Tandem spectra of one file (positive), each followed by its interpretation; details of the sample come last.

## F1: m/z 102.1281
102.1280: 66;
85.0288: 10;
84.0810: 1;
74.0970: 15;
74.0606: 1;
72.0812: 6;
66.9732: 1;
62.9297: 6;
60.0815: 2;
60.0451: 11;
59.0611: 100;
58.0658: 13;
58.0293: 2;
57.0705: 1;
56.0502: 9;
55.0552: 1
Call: The ion is C6H16N+. Much of the strong signal is not assigned to this ion. Retention 5.1 min.

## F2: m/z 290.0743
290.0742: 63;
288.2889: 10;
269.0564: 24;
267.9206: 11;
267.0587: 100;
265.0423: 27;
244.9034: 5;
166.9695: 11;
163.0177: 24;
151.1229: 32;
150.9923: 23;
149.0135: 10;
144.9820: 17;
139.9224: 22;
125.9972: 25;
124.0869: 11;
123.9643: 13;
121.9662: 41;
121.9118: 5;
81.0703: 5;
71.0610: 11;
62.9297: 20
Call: Small ions: 124.0869 C6H10N3+, 71.0610 C3H7N2+. Retention 5.1 min.

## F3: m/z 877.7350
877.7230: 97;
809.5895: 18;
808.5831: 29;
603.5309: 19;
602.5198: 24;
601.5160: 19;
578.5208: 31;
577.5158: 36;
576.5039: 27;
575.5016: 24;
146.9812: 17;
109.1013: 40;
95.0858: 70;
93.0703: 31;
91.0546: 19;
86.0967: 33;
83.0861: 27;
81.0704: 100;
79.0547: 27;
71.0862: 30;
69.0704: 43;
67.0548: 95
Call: Small ions: 109.1013 C8H13+, 95.0858 C7H11+, 93.0703 C7H9+, 91.0546 C7H7+, 86.0967 C5H12N+, 83.0861 C6H11+, 81.0704 C6H9+, 79.0547 C6H7+, 71.0862 C5H11+, 69.0704 C5H9+, 67.0548 C5H7+. Retention 5.1 min.

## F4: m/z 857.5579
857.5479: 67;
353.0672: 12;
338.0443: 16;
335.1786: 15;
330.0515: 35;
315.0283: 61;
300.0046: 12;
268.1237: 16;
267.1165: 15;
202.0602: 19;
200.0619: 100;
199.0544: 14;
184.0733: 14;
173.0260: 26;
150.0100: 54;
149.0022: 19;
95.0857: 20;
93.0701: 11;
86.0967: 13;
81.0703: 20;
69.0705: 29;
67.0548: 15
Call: Small ions: 95.0857 C7H11+, 93.0701 C7H9+, 86.0967 C5H12N+, 81.0703 C6H9+, 69.0705 C5H9+, 67.0548 C5H7+. Retention 5.1 min.

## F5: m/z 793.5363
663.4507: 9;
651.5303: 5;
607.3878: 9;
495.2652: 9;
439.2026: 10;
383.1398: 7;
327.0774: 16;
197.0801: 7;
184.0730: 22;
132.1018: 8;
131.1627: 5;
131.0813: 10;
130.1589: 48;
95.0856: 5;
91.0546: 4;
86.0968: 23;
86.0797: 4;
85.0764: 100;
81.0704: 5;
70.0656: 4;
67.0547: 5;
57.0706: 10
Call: Small ions: 131.0813 C5H11N2O2+, 130.1589 C8H20N+, 86.0968 C5H12N+, 85.0764 C4H9N2+, 81.0704 C6H9+, 67.0547 C5H7+, 57.0706 C4H9+. Retention 5.2 min.

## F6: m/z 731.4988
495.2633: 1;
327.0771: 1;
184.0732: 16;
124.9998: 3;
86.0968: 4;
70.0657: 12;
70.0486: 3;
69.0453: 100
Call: Small ions: 70.0657 C4H8N+, 69.0453 C3H5N2+. Retention 5.2 min.

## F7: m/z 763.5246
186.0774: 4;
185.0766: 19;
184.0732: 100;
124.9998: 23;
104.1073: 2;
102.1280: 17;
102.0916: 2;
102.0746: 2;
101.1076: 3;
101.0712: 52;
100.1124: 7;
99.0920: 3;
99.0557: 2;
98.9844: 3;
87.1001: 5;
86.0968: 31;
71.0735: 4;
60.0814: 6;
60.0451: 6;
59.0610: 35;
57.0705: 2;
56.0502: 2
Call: Small ions: 102.1280 C6H16N+, 101.0712 C4H9N2O+, 100.1124 C6H14N+, 86.0968 C5H12N+, 60.0814 C3H10N+, 60.0451 C2H6NO+, 59.0610 C2H7N2+. Retention 5.2 min.

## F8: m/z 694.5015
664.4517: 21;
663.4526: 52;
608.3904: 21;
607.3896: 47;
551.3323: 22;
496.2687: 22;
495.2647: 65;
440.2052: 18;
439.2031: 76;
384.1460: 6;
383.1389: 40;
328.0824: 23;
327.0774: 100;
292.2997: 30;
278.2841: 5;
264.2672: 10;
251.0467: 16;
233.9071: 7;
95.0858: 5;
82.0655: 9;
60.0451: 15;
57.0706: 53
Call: Small ions: 95.0858 C7H11+, 82.0655 C5H8N+, 60.0451 C2H6NO+, 57.0706 C4H9+. Retention 5.2 min.

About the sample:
Mass spectrometer: Q Exactive Plus
Preparation in this study: Tissue homogenised in water, extracted with 50% methanol then 3:1 dichloromethane:methanol, pooled; Kinetex C8 UHPLC, Q Exactive Plus, positive mode data-dependent MS/MS.
Run type: pooled QC
Method: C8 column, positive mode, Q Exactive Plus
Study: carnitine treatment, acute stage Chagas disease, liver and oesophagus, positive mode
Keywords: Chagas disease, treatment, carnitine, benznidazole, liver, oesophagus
